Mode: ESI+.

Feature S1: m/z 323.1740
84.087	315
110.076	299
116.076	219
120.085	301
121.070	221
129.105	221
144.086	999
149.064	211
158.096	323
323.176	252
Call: Best ion formula, uncertain: C20H23N2O2+. Much of the strong signal is not assigned to this ion. Retention time: 151 s.

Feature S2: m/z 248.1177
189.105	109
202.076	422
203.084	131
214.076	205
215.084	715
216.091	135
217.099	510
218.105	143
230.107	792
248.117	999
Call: Mass differences fit H2O to 230.107, CH4O to 216.091, C2H6O to 202.076. Formula candidates: C10H19ClN3O2+ (75% of fragment height). Retention time: 151 s.

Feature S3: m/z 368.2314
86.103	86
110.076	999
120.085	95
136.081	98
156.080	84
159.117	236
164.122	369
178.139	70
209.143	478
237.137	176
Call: Ion formula C17H30N5O4+; adduct and structure open. Much of the strong signal is not assigned to this ion. Retention time: 152 s.

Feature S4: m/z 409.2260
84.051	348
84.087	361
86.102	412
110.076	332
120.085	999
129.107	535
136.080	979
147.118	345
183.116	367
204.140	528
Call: No confident match or formula. Retention time: 152 s.

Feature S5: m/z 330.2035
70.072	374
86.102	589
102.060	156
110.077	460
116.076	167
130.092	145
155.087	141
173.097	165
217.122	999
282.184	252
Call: Likely formula C15H27N3O5 ([M+H]+, ion C15H28N3O5+). Much of the strong signal is not assigned to this ion. Retention time: 152 s.

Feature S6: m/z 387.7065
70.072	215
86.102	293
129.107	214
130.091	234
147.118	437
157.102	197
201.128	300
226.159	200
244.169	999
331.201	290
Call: Not annotated. Retention time: 155 s.

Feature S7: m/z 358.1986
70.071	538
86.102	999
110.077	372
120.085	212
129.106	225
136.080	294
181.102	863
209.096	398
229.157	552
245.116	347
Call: Likely formula C16H27N3O6 ([M+H]+, ion C16H28N3O6+). Much of the strong signal is not assigned to this ion. Retention time: 155 s.

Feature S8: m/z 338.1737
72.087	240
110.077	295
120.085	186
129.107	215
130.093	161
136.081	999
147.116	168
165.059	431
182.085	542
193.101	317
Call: Best ion formula, uncertain: C16H24N3O5+. Much of the strong signal is not assigned to this ion. Retention time: 155 s.

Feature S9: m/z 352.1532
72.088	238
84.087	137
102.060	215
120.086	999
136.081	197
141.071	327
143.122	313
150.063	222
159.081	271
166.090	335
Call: Likely formula C16H21N3O6 ([M+H]+, ion C16H22N3O6+). Retention time: 155 s.

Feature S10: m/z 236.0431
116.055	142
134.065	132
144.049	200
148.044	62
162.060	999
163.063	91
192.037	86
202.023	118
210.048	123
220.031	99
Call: Formula candidates: C8H14NO3S2+ (57% of fragment height). Retention time: 159 s.

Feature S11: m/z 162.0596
89.044	395
106.071	65
107.054	119	C4H11OS+ loss of C2HNO
116.055	999	C5H10NS+ loss of CH2O2
117.059	82
133.058	75
134.065	328	C5H12NOS+ loss of CO
144.050	632	C6H10NOS+ loss of H2O
145.053	69
162.060	440	C6H12NO2S+ precursor
Call: Likely formula C6H11NO2S ([M+H]+, ion C6H12NO2S+). A better scan would help confirm this. Retention time: 160 s.

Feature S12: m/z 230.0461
86.103	205
116.054	240	C5H10NS+
116.076	291
134.064	197	C5H12NOS+ loss of C2HNaO3
143.078	195
144.050	194	C6H10NOS+ loss of CH3NaO3
158.102	240
162.060	999	C6H12NO2S+ loss of CHNaO2
163.064	369
210.048	154
Call: Likely formula C7H13NO4S ([M+Na]+, ion C7H13NNaO4S+). Likely class: Carboxylic acids and derivatives. Another ion of the same compound would help confirm this. Retention time: 161 s.

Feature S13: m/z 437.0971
162.060	294
190.054	47
208.064	46
230.046	999	C12H8NO4+
231.049	133
246.011	46
264.022	87
282.032	136
Call: Best ion formula, uncertain: C20H18N2NaO8+. Retention time: 162 s.

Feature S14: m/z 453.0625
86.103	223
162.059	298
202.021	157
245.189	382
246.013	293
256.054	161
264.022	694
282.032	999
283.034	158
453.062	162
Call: Formula candidates: C17H23ClKN4O2S2+ (84% of fragment height). Retention time: 163 s.

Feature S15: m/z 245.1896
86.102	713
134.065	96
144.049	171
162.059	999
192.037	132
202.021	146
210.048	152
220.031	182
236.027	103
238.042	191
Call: Best ion formula, uncertain: C12H25N2O3+. A better scan would help confirm this. Much of the strong signal is not assigned to this ion. Retention time: 164 s.

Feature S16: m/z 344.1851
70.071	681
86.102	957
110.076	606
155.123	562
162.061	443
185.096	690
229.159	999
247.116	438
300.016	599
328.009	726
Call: Unassigned. Retention time: 165 s.

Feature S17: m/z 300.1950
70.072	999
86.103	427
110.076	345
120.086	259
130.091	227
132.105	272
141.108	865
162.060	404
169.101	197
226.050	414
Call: Best ion formula, uncertain: C14H26N3O4+. A better scan would help confirm this. Much of the strong signal is not assigned to this ion. Retention time: 165 s.

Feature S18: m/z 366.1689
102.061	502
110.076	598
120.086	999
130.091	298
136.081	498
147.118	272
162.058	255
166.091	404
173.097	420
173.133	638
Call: Ion formula C17H24N3O6+; adduct and structure open. Retention time: 167 s.

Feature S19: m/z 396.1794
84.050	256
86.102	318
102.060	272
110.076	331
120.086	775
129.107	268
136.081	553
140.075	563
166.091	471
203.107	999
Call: Likely formula C18H25N3O7 ([M+H]+, ion C18H26N3O7+). Retention time: 168 s.

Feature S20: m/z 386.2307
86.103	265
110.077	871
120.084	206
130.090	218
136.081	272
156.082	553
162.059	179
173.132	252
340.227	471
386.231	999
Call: Best ion formula, uncertain: C18H32N3O6+. A better scan would help confirm this. Retention time: 168 s.

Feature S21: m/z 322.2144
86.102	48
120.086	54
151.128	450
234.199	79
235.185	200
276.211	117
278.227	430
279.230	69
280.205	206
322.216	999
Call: Mass differences fit C2H2O to 280.205, CO2 to 278.227, CH2O2 to 276.211. Retention time: 169 s.

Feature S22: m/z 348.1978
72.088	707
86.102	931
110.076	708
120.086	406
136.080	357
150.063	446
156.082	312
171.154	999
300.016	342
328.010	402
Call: No confident match or formula. Retention time: 169 s.

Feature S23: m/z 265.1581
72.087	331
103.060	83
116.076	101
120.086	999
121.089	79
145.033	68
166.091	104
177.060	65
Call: Likely formula C14H20N2O3 ([M+H]+, ion C14H21N2O3+). Much of the strong signal is not assigned to this ion. Retention time: 171 s.

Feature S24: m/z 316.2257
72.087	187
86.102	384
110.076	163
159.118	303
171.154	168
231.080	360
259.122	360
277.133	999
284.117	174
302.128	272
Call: Best ion formula, uncertain: C15H30N3O4+. A better scan would help confirm this. Much of the strong signal is not assigned to this ion. Retention time: 171 s.

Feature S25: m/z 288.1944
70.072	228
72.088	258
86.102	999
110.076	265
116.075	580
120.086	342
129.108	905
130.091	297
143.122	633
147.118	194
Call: Best ion formula, uncertain: C13H26N3O4+. A better scan would help confirm this. Much of the strong signal is not assigned to this ion. Retention time: 172 s.

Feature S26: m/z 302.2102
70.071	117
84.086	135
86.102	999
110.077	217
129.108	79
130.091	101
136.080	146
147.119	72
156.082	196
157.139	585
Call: Best ion formula, uncertain: C14H28N3O4+. A better scan would help confirm this. Much of the strong signal is not assigned to this ion. Retention time: 172 s.

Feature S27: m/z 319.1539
86.102	448
110.077	236
143.122	358
156.082	170	C11H10N+
159.117	232
231.079	283	C12H11N2O3+ loss of C2H8N4
259.123	345
277.133	999	C13H17N4O3+ loss of CH2N2
284.116	170	C14H14N5O2+ loss of H2O + NH3
302.127	253	C14H16N5O3+ loss of NH3
Call: Best ion formula, uncertain: C14H19N6O3+. A better scan would help confirm this. Retention time: 173 s.

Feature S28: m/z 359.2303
72.087	171
84.050	260
86.102	391
110.077	178
138.096	270
182.133	666
183.118	999	C14H15+
196.148	247
197.132	187
200.144	263	C14H18N+
Call: [M+H]+ of C16H30N4O5; a weak lead is Gln-Val-Leu, CC(C)CC(NC(=O)C(NC(=O)C(N)CCC(N)=O)C(C)C)C(=O)O or something close to it. Retention time: 173 s.
Candidates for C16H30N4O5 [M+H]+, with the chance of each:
  0.28 Gln-Val-Leu, CC(C)CC(NC(=O)C(NC(=O)C(N)CCC(N)=O)C(C)C)C(=O)O
  0.08 Gln-Val-Ile, CCC(C)C(NC(=O)C(NC(=O)C(N)CCC(N)=O)C(C)C)C(=O)O
  0.64 none of these

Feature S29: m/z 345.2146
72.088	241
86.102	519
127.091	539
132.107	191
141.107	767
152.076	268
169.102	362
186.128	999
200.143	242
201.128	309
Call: Ion formula C15H29N4O5+; adduct and structure open. A better scan would help confirm this. Much of the strong signal is not assigned to this ion. Retention time: 175 s.

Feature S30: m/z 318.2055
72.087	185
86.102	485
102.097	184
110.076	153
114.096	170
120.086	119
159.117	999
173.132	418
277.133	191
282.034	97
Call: Best ion formula, uncertain: C14H28N3O5+. A better scan would help confirm this. Retention time: 176 s.

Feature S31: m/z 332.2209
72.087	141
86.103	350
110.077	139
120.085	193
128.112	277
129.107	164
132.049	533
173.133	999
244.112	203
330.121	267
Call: Likely formula C15H29N3O5 ([M+H]+, ion C15H30N3O5+). Much of the strong signal is not assigned to this ion. Retention time: 178 s.

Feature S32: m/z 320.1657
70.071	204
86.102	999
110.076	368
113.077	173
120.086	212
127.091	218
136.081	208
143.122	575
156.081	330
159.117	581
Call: Ion formula C13H26N3O4S+; adduct and structure open. A better scan would help confirm this. Much of the strong signal is not assigned to this ion. Retention time: 179 s.

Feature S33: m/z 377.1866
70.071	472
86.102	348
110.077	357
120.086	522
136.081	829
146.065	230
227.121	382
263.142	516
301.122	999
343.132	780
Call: Best ion formula, uncertain: C18H25N4O5+. A better scan would help confirm this. Much of the strong signal is not assigned to this ion. Retention time: 180 s.

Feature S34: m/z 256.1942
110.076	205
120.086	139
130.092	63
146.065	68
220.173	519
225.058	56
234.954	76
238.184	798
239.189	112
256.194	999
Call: Best ion formula, uncertain: C14H26NO3+. A better scan would help confirm this. Retention time: 180 s.

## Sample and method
Organism or sample type: Mus musculus
Mass spectrometer: impact
Preparation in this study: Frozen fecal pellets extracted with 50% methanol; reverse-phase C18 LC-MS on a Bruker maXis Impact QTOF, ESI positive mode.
This injection: treatment: uninfected control; material: feces; method: LC-MS C18 positive ESI, maXis Impact; extract: 50% methanol; health: healthy; time: day 64 post-infection; infection phase: post; latitude and longitude as deposited: 32.84 N, 117.26 W
Repository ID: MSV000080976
